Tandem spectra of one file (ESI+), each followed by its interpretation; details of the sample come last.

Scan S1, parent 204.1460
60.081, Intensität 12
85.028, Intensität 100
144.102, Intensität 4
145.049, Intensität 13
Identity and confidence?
By mass alone: 60.081 C3H10N+. The spectrum may be mixed. Eluted at 5.8 min. Collision energy 40.

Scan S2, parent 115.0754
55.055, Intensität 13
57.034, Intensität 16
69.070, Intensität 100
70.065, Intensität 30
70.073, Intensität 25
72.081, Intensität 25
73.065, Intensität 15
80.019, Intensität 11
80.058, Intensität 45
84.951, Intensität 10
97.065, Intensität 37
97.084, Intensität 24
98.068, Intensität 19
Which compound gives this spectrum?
Losses from the precursor: H2O to 97.065, CH2O2 to 69.070. By mass alone: 97.065 C6H9O+, 73.065 C4H9O+, 70.065 C4H8N+, 69.070 C5H9+, 57.034 C3H5O+, 55.055 C4H7+. Often a marker: 70.065 (proline immonium); isomers are possible. The spectrum may be mixed. Eluted at 5.8 min. Collision energy 40.

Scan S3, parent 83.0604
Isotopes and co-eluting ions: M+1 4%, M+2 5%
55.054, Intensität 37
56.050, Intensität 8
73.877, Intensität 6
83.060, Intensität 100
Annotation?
C4H7N2+; most likely C4H6N2 as [M+H]+. No structure assigned. Eluted at 5.8 min. Collision energy 40.

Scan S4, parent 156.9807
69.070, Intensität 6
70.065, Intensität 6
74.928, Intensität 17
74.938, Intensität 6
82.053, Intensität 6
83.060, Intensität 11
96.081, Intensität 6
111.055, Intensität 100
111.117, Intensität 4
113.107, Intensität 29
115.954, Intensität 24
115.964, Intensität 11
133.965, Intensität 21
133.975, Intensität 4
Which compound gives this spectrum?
No annotation. The spectrum may be mixed. Eluted at 5.8 min. Collision energy 40.

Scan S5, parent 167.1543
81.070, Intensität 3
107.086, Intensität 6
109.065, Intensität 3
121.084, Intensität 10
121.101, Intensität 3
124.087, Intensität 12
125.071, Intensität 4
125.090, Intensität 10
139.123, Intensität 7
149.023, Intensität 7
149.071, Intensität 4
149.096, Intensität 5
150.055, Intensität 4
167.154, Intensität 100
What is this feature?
Ion formula probably C10H19N2+. A better scan would help confirm this. The spectrum may be mixed. Eluted at 5.8 min. Collision energy 40.

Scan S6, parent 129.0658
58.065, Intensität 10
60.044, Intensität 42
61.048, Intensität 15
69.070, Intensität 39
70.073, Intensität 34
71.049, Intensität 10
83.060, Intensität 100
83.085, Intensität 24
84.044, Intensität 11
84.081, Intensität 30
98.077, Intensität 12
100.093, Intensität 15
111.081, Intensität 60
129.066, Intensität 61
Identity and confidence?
C5H9N2O2+; most likely C5H8N2O2 as [M+H]+. No structure assigned. The spectrum may be mixed. Eluted at 5.8 min. Collision energy 40.

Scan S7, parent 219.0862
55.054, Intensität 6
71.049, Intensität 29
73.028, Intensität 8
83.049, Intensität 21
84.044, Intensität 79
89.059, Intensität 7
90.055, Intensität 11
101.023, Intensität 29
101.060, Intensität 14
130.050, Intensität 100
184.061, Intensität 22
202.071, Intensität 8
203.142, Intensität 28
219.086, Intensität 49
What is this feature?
Ion formula C9H15O6+; adduct and structure open. Another ion of the same compound would help confirm this. The spectrum may be mixed. Eluted at 5.8 min. Collision energy 40.

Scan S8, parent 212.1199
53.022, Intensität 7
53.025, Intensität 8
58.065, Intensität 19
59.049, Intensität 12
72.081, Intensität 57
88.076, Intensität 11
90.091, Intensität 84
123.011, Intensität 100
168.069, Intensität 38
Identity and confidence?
By mass alone: 72.081 C4H10N+, 58.065 C3H8N+. The spectrum may be mixed. Eluted at 5.8 min. Collision energy 40.

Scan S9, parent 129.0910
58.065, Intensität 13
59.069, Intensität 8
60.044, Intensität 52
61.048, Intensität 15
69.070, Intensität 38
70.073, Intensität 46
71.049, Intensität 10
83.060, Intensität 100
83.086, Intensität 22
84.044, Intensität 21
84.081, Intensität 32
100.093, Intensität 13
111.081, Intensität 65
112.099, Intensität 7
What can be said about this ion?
Losses from the precursor: H2O to 111.081, C2H4O2 to 69.070. By mass alone: 111.081 C7H11O+, 84.081 C5H10N+, 84.044 C4H6NO+, 83.086 C6H11+, 83.060 C4H7N2+, 71.049 C4H7O+, 69.070 C5H9+, 60.044 C2H6NO+, 58.065 C3H8N+. Often a marker: 84.081 (lysine or pipecolate immonium), 84.044 (glutamate or glutamine fragment); isomers are possible. The spectrum may be mixed. Eluted at 5.8 min. Collision energy 40.

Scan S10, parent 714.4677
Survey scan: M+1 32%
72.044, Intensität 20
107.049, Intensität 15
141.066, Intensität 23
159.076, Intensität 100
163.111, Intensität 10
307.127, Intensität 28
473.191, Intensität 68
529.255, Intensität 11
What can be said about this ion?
[M+NH4]+ of C40H60N2O8, probably Antioxidant 697, CC(C)(C)c1cc(CCC(=O)OCCNC(=O)C(=O)NCCOC(=O)CCc2cc(C(C)(C)C)c(O)c(C(C)(C)C)c2)cc(C(C)(C)C)c1O. Likely class: Carboxylic acids and derivatives. Eluted at 5.8 min. Collision energy 40.
Fragment ions: 529.255 = C28H37N2O8+ | 473.191 = C24H29N2O8+ | 163.111 = C11H15O+ | 159.076 = C6H11N2O3+ | 141.066 = C6H9N2O2+ | 107.049 = C7H7O+ hydroxybenzyl | 72.044 = C3H6NO+
Candidates for C40H60N2O8 [M+NH4]+, with the chance of each: 0.87 Antioxidant 697, CC(C)(C)c1cc(CCC(=O)OCCNC(=O)C(=O)NCCOC(=O)CCc2cc(C(C)(C)C)c(O)c(C(C)(C)C)c2)cc(C(C)(C)C)c1O | 0.13 other

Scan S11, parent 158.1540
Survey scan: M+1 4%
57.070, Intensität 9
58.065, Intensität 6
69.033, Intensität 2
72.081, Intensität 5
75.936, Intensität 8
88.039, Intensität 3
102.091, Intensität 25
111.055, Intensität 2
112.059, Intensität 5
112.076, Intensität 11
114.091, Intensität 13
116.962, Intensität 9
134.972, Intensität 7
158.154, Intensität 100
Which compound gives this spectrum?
C9H20NO+; most likely C9H19NO as [M+H]+. No structure assigned. Eluted at 5.8 min. Collision energy 40.
Fragment ions: 158.154 = precursor | 114.091 = C6H12NO+ (loss of C3H8) | 102.091 = C5H12NO+ (loss of C4H8) | 72.081 = C4H10N+ (loss of C5H10O) | 69.033 = C4H5O+ (loss of C5H15N) | 58.065 = C3H8N+ | 57.070 = C4H9+

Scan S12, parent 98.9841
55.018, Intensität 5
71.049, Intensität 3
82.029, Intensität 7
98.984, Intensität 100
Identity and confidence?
Ion formula probably C2H4KO2+. May be an in-source fragment. Eluted at 5.8 min. Collision energy 40.

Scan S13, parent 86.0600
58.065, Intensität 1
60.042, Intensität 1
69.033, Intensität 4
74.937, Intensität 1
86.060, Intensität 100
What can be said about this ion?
Ion formula C4H8NO+; adduct and structure open. The spectrum may be mixed. Eluted at 5.8 min. Collision energy 40.
Fragment ions: 86.060 = precursor | 69.033 = C4H5O+ (loss of NH3) | 58.065 = C3H8N+ (loss of CO)
Candidates, with the chance of each: 0.30 gamma-Aminobutyric acid, NCCCC(=O)O as [M+H-H2O]+ | 0.05 Methacrylamide, C=C(C)C(N)=O as [M+H]+ | 0.04 crotonoamide, CC=CC(N)=O as [M+H]+ | 0.61 other

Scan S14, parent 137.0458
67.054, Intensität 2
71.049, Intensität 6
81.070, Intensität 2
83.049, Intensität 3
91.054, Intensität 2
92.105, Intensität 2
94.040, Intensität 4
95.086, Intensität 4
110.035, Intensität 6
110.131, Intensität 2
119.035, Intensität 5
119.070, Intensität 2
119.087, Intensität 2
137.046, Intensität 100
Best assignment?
C5H5N4O+; most likely C5H4N4O as [M+H]+. No structure assigned. Eluted at 5.8 min. Collision energy 40.

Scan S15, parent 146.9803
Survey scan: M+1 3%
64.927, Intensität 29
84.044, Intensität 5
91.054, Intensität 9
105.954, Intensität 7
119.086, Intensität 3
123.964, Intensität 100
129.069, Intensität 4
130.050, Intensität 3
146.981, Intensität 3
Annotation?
Reads as inorganic or metal-containing ion. Eluted at 5.8 min. Collision energy 40.

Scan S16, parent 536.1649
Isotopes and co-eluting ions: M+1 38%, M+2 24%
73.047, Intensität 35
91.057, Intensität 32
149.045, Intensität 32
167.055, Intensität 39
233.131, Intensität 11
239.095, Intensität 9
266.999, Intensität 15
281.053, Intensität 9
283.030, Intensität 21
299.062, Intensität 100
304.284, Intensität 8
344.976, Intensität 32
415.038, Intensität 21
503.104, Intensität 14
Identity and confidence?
Reads as siloxane background ion. Eluted at 5.8 min. Collision energy 40.

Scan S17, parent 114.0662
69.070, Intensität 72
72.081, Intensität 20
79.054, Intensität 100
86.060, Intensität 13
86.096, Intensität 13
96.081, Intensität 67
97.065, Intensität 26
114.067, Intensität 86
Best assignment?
By mass alone: 97.065 C6H9O+, 86.060 C4H8NO+, 69.070 C5H9+. The spectrum may be mixed. Eluted at 5.8 min. Collision energy 40.

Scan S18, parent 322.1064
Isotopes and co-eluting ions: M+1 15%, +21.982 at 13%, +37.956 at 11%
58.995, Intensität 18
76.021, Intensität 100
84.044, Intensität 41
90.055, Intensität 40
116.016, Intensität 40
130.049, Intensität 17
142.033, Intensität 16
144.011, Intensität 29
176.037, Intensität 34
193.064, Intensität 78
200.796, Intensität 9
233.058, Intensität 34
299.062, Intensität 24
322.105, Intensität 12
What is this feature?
[M+H]+ of C11H19N3O6S; a weak lead is COC(=O)CNC(=O)C(CS)NC(=O)CCC(N)C(=O)O or something close to it. Likely class: Carboxylic acids and derivatives. Eluted at 5.8 min. Collision energy 40.
Fragment ions: 322.105 = precursor | 233.058 = C8H13N2O4S+ (loss of C3H7NO2) | 193.064 = C6H13N2O3S+ | 176.037 = C6H10NO3S+ | 144.011 = C5H6NO2S+ | 142.033 = C6H8NOS+ | 130.049 = C5H8NO3+ | 116.016 = C4H6NOS+ | 90.055 = C3H8NO2+ | 84.044 = C4H6NO+ | 76.021 = C2H6NS+ | 58.995 = C2H3S+
Candidates for C11H19N3O6S [M+H]+, with the chance of each: 0.62 COC(=O)CNC(=O)C(CS)NC(=O)CCC(N)C(=O)O | 0.38 other

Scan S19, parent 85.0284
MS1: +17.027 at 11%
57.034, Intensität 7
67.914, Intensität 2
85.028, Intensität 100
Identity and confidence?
Ion formula C4H5O2+; adduct and structure open. A better scan would help confirm this. Eluted at 5.8 min. Collision energy 40.
Fragment ions: 85.028 = precursor | 57.034 = C3H5O+ (loss of CO)
Candidates for C4H4O2 [M+H]+, with the chance of each: 0.08 2(5H)-Furanone, O=C1C=CCO1 | 0.05 3-methylcyclopropane-1,2-dione, CC1C(=O)C1=O | 0.87 other

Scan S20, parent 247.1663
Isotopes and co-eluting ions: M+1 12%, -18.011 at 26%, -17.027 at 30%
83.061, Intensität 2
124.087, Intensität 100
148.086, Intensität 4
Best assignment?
Ion formula probably C12H19N6+. Eluted at 5.8 min. Collision energy 40.
Fragment ions: 124.087 = C6H10N3+

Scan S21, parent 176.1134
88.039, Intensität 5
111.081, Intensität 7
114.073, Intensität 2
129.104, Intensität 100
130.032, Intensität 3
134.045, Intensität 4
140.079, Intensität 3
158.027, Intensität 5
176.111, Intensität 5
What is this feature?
No annotation. Eluted at 5.8 min. Collision energy 40.

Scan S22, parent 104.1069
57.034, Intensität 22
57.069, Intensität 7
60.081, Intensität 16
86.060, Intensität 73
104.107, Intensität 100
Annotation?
Ion formula probably C5H14NO+. May be an in-source fragment. The spectrum may be mixed. Eluted at 5.8 min. Collision energy 40.

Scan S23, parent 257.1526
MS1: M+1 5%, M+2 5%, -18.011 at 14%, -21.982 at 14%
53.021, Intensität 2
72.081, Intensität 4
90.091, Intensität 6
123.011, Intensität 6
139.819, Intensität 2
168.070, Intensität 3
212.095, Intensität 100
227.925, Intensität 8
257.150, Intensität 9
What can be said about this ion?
Losses from the precursor: C2H7N to 212.095. By mass alone: 90.091 C4H12NO+. Eluted at 5.9 min. Collision energy 40.

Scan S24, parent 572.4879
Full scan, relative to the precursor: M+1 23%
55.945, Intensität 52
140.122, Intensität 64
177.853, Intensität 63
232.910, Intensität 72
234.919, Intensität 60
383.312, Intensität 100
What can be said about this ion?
Ion formula probably C33H66NO6+. Much of the strong signal is not assigned to this ion. Eluted at 5.9 min. Collision energy 40.

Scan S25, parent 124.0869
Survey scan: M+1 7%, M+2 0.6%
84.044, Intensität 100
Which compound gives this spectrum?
Ion formula probably C6H10N3+. Much of the strong signal is not assigned to this ion. Eluted at 5.9 min. Collision energy 40.

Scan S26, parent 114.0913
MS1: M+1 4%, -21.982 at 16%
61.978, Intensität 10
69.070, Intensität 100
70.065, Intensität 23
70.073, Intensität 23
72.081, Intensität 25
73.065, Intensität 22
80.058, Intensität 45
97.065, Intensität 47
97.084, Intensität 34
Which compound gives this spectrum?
C6H12NO+; most likely C6H11NO as [M+H]+. No structure assigned. Eluted at 5.9 min. Collision energy 40.
Fragment ions: 97.065 = C6H9O+ (loss of NH3) | 73.065 = C4H9O+ (loss of C2H3N) | 72.081 = C4H10N+ (loss of C2H2O) | 70.065 = C4H8N+ (loss of C2H4O) | 69.070 = C5H9+ (loss of CH3NO)

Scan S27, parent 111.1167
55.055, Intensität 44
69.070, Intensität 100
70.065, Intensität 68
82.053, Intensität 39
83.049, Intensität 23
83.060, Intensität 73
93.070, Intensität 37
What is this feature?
Losses from the precursor: C3H6 to 69.070, C4H8 to 55.055. By mass alone: 69.070 C5H9+, 55.055 C4H7+. The spectrum may be mixed. Eluted at 5.9 min. Collision energy 40.

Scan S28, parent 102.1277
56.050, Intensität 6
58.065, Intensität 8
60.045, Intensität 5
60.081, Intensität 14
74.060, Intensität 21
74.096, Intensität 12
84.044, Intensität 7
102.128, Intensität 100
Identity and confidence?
Ion formula C6H16N+; adduct and structure open. A better scan would help confirm this. The spectrum may be mixed. Eluted at 5.9 min. Collision energy 40.

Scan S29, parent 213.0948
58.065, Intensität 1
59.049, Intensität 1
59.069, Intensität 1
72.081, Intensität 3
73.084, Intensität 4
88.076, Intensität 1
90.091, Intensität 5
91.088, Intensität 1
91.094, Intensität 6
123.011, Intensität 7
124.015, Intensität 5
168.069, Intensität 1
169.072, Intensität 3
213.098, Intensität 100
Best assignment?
By mass alone: 90.091 C4H12NO+, 88.076 C4H10NO+, 59.049 C3H7O+, 58.065 C3H8N+. The spectrum may be mixed. Eluted at 5.9 min. Collision energy 40.

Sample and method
MS platform: Thermo Q Exactive HF-X Orbitrap
Method: data-dependent MS/MS, positive mode
Run type: pooled QC
Run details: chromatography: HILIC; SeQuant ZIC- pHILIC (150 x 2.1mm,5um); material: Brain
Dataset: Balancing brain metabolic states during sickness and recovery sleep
